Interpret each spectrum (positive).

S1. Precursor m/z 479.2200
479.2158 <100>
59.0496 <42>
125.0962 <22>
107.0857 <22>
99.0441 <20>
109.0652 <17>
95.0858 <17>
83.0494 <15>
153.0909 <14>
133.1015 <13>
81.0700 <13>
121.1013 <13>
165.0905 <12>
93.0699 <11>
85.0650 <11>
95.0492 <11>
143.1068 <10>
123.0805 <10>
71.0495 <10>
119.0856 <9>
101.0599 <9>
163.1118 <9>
Fragments with one fitting formula: 133.1015 C10H13+, 121.1013 C9H13+, 119.0856 C9H11+, 109.0652 C7H9O+, 107.0857 C8H11+, 95.0858 C7H11+, 93.0699 C7H9+, 83.0494 C5H7O+, 81.0700 C6H9+, 71.0495 C4H7O+, 59.0496 C3H7O+. Tentative formulas, best first: C32H31O4+ (score 0.15, explains 100%). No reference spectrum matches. tR 3.2 min.

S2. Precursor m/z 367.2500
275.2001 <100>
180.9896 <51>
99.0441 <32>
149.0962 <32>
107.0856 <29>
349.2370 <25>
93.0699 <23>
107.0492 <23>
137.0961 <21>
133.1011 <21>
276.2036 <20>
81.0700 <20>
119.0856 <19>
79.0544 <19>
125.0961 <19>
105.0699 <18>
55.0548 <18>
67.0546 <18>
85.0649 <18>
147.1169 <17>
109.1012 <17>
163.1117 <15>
A weak lead: MG 18:4;O, C21H34O5, [M+H]+. Estimated probability 0.68. tR 3.2 min.
Annotated peaks: 349.2370 C21H33O4+ (H2O lost) | 275.2001 C18H27O2+ (C3H8O3 lost) | 163.1117 C11H15O+ | 149.0962 C10H13O+ | 147.1169 C11H15+ | 137.0961 C9H13O+ | 133.1011 C10H13+ | 125.0961 C8H13O+ | 119.0856 C9H11+ | 109.1012 C8H13+ | 107.0856 C8H11+ | 107.0492 C7H7O+ | 105.0699 C8H9+ | 99.0441 C5H7O2+ | 93.0699 C7H9+ | 85.0649 C5H9O+ | 81.0700 C6H9+ | 79.0544 C6H7+ | 67.0546 C5H7+ | 55.0548 C4H7+

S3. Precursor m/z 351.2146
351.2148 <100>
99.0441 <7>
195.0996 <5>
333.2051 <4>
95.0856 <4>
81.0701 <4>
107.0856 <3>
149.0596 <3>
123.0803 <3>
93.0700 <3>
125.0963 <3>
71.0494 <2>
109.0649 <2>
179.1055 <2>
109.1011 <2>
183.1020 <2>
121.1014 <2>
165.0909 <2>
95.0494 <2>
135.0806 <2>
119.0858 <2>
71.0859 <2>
Ion C20H31O5+, likely [M+H]+ of C20H30O5; structure open. This scan alone may not settle the call. Estimated probability 0.77. tR 3.3 min.
Annotated peaks: 351.2148 C20H31O5+ (precursor) | 333.2051 C20H29O4+ (H2O lost) | 183.1020 C10H15O3+ | 165.0909 C10H13O2+ | 149.0596 C9H9O2+ | 135.0806 C9H11O+ | 125.0963 C8H13O+ | 123.0803 C8H11O+ | 121.1014 C9H13+ | 119.0858 C9H11+ | 109.1011 C8H13+ | 109.0649 C7H9O+ | 107.0856 C8H11+ | 99.0441 C5H7O2+ | 95.0856 C7H11+ | 95.0494 C6H7O+ | 93.0700 C7H9+ | 81.0701 C6H9+ | 71.0859 C5H11+ | 71.0494 C4H7O+

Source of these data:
Species: Homo sapiens
Instrument: Q Exactive
Method: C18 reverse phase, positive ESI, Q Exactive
Time: day 5
Extract: ethanol-water (9:1)
Material: arm skin swab
